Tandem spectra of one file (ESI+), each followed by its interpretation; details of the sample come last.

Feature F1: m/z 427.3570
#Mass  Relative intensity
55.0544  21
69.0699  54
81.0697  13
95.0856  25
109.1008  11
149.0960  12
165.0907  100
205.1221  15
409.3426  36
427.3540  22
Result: C29H47O2+; most likely C29H46O2 as [M+H]+. No structure assigned. Class: Prenol lipids. Confidence 0.83. tR 9.0 min.
Peaks:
427.3540 = C29H47O2+ (precursor)
205.1221 = C13H17O2+
165.0907 = C10H13O2+
149.0960 = C10H13O+
109.1008 = C8H13+
95.0856 = C7H11+
81.0697 = C6H9+
69.0699 = C5H9+
55.0544 = C4H7+
Structure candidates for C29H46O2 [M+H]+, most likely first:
CC(C)=CCCC(C)=CCCC(C)CCCC1(C)CCc2c(C)c(O)c(C)c(C)c2O1: 0.49
none of these: 0.51

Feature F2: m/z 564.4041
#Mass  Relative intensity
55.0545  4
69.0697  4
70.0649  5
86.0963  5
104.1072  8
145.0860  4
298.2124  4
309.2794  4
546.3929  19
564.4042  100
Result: Probably LPC 21:1, C29H58NO7P, as [M+H]+. Confidence 0.71. tR 9.0 min.
Peaks:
564.4042 = C29H59NO7P+ (precursor)
546.3929 = C29H57NO6P+ (H2O lost)
309.2794 = C20H37O2+
145.0860 = C7H13O3+
104.1072 = C5H14NO+
86.0963 = C5H12N+
70.0649 = C4H8N+
69.0697 = C5H9+
55.0545 = C4H7+

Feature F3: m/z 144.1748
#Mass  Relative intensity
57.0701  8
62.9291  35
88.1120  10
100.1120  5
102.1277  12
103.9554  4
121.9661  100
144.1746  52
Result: Ion formula probably C9H22N+. Much of the strong signal is not assigned to this ion. tR 9.0 min.

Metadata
Source: Mus musculus
Instrument: Q Exactive
Study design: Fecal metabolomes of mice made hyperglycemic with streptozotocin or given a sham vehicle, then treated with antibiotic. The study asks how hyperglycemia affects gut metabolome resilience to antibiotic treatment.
Method: Q Exactive
Strain: C57BL/6J
Material: feces
Title: Hyperglycemic Gut Antibiotic Resilience
Keywords: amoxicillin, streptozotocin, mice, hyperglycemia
